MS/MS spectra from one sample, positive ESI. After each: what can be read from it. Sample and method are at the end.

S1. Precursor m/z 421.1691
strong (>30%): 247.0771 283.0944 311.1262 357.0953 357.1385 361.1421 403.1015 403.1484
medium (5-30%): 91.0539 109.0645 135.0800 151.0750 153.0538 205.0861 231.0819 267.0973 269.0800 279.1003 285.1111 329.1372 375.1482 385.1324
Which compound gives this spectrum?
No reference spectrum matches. No confident formula. By mass alone: 109.0645 C7H9O+, 91.0539 C7H7+. Retention 3.1 min.

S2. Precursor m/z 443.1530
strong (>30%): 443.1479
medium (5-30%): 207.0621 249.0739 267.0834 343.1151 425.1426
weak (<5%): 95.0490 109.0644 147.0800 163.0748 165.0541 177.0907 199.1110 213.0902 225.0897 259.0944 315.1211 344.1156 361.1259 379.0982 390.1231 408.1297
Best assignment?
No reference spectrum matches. No confident formula. Neutral losses: H2O to 425.1426. By mass alone: 147.0800 C10H11O+, 109.0644 C7H9O+, 95.0490 C6H7O+. Retention 3.4 min.

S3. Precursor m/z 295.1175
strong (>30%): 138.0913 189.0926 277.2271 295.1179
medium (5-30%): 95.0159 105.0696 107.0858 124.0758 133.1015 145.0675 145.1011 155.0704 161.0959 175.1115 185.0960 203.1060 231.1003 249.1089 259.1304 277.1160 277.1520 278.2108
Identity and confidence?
Ion formula probably C15H19O6+. Retention 3.7 min.

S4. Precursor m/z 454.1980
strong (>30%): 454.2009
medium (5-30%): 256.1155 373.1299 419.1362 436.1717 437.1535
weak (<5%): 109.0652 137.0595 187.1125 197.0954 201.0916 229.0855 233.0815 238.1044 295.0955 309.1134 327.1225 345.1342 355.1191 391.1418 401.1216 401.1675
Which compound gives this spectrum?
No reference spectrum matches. No confident formula. By mass alone: 109.0652 C7H9O+. Retention 3.7 min.

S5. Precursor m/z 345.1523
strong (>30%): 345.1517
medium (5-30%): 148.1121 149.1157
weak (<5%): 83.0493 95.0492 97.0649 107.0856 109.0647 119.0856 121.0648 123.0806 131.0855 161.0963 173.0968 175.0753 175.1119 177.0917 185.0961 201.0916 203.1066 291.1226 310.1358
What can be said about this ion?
Ion formula probably C14H26NaO8+. Another ion of the same compound would help confirm this. Retention 4.2 min.

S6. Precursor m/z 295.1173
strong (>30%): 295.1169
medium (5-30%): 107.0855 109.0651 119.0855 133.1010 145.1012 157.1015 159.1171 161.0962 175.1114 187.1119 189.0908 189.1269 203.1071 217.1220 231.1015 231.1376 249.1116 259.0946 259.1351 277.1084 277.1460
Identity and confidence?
Ion C15H19O6+, likely [M+H]+ of C15H18O6; structure open. Retention 4.8 min.
Assigned peaks: m/z 295.1169 C15H19O6+ precursor | m/z 249.1116 C14H17O4+ | m/z 231.1015 C14H15O3+ | m/z 217.1220 C14H17O2+ | m/z 203.1071 C13H15O2+ | m/z 189.1269 C13H17O+ | m/z 189.0908 C12H13O2+ | m/z 187.1119 C13H15O+ | m/z 175.1114 C12H15O+ | m/z 161.0962 C11H13O+ | m/z 159.1171 C12H15+ | m/z 157.1015 C12H13+ | m/z 119.0855 C9H11+ | m/z 109.0651 C7H9O+ | m/z 107.0855 C8H11+

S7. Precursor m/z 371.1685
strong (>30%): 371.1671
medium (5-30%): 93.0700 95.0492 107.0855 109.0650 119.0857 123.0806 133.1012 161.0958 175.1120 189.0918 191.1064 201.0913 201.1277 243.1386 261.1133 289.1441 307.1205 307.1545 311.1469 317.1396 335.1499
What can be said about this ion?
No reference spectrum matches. No confident formula. Neutral losses: C2H4O2 to 311.1469, C6H12O6 to 191.1064. By mass alone: 161.0958 C11H13O+, 123.0806 C8H11O+, 119.0857 C9H11+, 109.0650 C7H9O+, 107.0855 C8H11+, 95.0492 C6H7O+, 93.0700 C7H9+. Retention 4.9 min.

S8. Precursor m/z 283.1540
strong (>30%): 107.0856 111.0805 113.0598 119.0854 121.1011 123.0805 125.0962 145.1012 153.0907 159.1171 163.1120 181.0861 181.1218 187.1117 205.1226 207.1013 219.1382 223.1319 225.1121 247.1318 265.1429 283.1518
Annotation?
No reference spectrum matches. No confident formula. Neutral losses: H2O to 265.1429, C2H4O2 to 223.1319, CH2O2 + H2O to 219.1382, C6H10O5 to 121.1011. By mass alone: 163.1120 C11H15O+, 159.1171 C12H15+, 125.0962 C8H13O+, 123.0805 C8H11O+, 121.1011 C9H13+, 119.0854 C9H11+, 113.0598 C6H9O2+, 111.0805 C7H11O+, 107.0856 C8H11+. Retention 6.6 min.

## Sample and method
Source given for the study: environmental samples
Mass spectrometer: Q Exactive
Material: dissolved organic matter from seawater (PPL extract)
Extract: solid phase extraction (PPL), methanol
Method: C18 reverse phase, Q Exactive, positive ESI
Study: Lab ETNP 2017 and 2018
